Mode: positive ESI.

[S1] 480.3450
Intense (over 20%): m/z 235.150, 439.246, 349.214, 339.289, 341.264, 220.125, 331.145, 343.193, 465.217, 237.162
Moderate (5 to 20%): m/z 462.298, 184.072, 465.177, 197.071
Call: Not annotated. RT = 1.8 min

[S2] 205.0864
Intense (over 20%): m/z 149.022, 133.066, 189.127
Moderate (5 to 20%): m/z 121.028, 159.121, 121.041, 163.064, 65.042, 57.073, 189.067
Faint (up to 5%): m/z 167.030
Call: Best ion formula, uncertain: C12H13O3+. A better scan would help confirm this. RT = 1.5 min

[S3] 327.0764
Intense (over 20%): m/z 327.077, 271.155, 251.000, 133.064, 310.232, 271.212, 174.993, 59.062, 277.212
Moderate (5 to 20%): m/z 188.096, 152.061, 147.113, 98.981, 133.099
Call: Not annotated. RT = 1.3 min

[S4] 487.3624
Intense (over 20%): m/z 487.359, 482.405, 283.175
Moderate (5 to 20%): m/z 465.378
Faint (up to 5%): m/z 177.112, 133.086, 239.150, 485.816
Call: Best ion formula, uncertain: C25H52NaO7+. RT = 2.0 min

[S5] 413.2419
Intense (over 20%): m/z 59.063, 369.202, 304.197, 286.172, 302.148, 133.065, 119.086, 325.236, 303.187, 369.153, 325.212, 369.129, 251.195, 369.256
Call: Precursor loses CO2 to 369.256. Small ions: 119.086 C9H11+. RT = 1.5 min

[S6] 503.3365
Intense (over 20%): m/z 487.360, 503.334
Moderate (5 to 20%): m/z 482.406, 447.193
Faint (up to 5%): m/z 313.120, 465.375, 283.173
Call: Best ion formula, uncertain: C25H52KO7+. This ion alone may not settle the call. Much of the strong signal is not assigned to this ion. RT = 2.0 min

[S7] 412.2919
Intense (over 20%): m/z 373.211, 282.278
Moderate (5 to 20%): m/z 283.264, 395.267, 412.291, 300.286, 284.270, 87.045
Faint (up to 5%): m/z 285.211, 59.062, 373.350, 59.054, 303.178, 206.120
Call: Precursor loses NH3 to 395.267. Small ions: 87.045 C4H7O2+. RT = 1.7 min

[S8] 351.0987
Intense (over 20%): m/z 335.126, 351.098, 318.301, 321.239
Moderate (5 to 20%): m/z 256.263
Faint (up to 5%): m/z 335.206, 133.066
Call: Ion formula C19H20KO4+; adduct and structure open. This ion alone may not settle the call. Much of the strong signal is not assigned to this ion. RT = 1.0 min

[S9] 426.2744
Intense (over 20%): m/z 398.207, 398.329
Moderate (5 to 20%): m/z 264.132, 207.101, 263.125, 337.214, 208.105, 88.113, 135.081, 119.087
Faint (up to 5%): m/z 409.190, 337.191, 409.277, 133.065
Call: Small ions: 119.087 C9H11+, 88.113 C5H14N+. RT = 1.1 min

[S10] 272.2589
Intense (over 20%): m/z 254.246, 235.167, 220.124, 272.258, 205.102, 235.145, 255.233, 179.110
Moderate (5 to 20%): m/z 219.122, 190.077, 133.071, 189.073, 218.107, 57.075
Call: Ion formula C16H34NO2+; adduct and structure open. Much of the strong signal is not assigned to this ion. RT = 1.8 min

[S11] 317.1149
Intense (over 20%): m/z 317.116 [precursor], 149.023 [C8H5O3+ loss of C8H17KO]
Moderate (5 to 20%): m/z 189.123, 189.136, 133.070
Faint (up to 5%): m/z 205.156, 300.257, 59.070, 169.081, 133.058, 121.037, 189.069, 173.122, 59.060
Call: Best ion formula, uncertain: C16H22KO4+. This ion alone may not settle the call. Confidence 0.75. RT = 1.5 min

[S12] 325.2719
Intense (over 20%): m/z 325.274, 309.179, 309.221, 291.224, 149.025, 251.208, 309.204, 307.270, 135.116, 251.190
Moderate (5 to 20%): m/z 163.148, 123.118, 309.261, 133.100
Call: Small ions: 163.148 C12H19+, 123.118 C9H15+. RT = 1.4 min

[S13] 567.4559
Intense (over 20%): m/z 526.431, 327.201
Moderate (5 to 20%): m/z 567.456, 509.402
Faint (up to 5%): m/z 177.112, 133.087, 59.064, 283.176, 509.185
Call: Ion formula C29H63N2O8+; adduct and structure open. This ion alone may not settle the call. RT = 1.9 min

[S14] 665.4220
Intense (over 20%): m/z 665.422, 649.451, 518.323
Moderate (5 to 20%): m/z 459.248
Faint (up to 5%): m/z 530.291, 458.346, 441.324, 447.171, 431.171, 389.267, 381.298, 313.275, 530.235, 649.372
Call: Best ion formula, uncertain: C32H66KO11+. This ion alone may not settle the call. RT = 1.5 min

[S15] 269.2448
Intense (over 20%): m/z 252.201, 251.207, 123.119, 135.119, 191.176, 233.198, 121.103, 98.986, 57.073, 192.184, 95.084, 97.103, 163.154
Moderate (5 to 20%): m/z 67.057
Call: No annotation. RT = 1.1 min

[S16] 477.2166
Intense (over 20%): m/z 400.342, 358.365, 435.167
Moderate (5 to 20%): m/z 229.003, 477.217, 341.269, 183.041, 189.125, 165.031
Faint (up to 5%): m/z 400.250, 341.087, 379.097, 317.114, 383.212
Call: Best ion formula, uncertain: C22H39O7P2+. A better scan would help confirm this. Much of the strong signal is not assigned to this ion. RT = 1.5 min

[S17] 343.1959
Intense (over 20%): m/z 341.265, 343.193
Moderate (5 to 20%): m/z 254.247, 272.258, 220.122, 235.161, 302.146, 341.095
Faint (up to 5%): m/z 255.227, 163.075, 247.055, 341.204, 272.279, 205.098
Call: Best ion formula, uncertain: C15H27N4O5+. This spectrum alone may not be enough to confirm it. Much of the strong signal is not assigned to this ion. RT = 1.8 min

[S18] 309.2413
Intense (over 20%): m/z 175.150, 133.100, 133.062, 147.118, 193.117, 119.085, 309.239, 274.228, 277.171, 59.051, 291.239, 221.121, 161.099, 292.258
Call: Best ion formula, uncertain: C19H33O3+. RT = 1.1 min

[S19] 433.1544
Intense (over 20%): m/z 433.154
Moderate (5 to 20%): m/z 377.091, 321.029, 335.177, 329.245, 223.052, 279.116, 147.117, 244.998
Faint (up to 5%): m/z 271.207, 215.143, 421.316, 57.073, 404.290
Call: Precursor loses C4H8 to 377.091. Small ions: 147.117 C11H15+. RT = 2.0 min

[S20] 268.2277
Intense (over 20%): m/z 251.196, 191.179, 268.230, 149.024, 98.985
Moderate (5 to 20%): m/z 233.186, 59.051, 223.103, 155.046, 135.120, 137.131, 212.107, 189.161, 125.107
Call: No annotation. RT = 1.2 min

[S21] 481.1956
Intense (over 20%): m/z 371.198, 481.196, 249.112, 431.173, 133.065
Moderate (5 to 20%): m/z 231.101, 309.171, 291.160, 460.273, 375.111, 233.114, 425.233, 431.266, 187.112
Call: Candidate ion formulas, none certain: C26H29N2O7+, score 0.13. RT = 1.3 min

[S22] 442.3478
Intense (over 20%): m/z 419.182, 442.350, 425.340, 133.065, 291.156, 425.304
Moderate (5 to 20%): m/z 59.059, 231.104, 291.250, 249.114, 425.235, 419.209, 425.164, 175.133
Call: Small ions: 59.059 C2H7N2+. RT = 1.2 min

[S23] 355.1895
Intense (over 20%): m/z 189.128 [C13H17O+ loss of C9H10O3], 133.065 [C9H9O+]
Moderate (5 to 20%): m/z 317.117, 339.245
Faint (up to 5%): m/z 339.202, 273.178, 59.063, 159.119
Call: Best ion formula, uncertain: C22H27O4+. Confidence 0.89. RT = 1.5 min

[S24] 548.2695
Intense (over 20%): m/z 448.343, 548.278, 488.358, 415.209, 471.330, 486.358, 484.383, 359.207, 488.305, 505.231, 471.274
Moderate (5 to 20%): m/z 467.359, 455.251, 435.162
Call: Ion formula C27H44NNaO7P+; adduct and structure open. This ion alone may not settle the call. Much of the strong signal is not assigned to this ion. RT = 1.2 min

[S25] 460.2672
Intense (over 20%): m/z 371.199 [C26H27O2+ loss of H11NO4], 431.174, 249.113 [C14H17O4+], 133.065 [C9H9O+]
Moderate (5 to 20%): m/z 309.172 [C17H25O5+ loss of C9H13NO], 375.114, 425.234 [C26H33O5+ loss of H2O + NH3], 231.101 [C14H15O3+], 460.270 [precursor], 291.159 [C17H23O4+ loss of C9H15NO2], 223.051, 159.019, 215.084, 233.117 [C14H17O3+]
Call: Best ion formula, uncertain: C26H38NO6+. Confidence 0.65. RT = 1.3 min

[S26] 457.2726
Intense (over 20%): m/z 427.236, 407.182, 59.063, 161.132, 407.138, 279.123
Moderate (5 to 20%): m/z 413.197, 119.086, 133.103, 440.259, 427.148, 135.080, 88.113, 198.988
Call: Small ions: 161.132 C12H17+, 119.086 C9H11+, 88.113 C5H14N+. RT = 0.9 min

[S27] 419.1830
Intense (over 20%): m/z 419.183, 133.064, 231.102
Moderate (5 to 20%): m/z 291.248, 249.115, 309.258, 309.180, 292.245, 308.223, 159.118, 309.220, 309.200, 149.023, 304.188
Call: Small ions: 159.118 C12H15+. RT = 1.2 min

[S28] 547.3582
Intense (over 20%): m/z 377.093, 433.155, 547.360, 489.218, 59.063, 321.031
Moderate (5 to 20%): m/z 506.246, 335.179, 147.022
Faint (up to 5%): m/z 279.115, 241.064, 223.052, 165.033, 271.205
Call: Best ion formula, uncertain: C27H56KO8+. This ion alone may not settle the call. Much of the strong signal is not assigned to this ion. RT = 2.1 min

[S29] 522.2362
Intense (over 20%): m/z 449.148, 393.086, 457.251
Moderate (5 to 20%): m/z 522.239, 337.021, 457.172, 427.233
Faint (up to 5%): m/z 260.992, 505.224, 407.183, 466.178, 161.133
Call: Candidate ion formulas, none certain: C23H40NO10S+, score 0.24. RT = 0.9 min

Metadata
Species: Mus musculus
Run details: genotype: ABCA1/ABCG1 double knockout, RPE specific (Tyrosinase Cre); time: 1 year old; material: retinal tissue; sex: male; method: QTOF positive mode
Title: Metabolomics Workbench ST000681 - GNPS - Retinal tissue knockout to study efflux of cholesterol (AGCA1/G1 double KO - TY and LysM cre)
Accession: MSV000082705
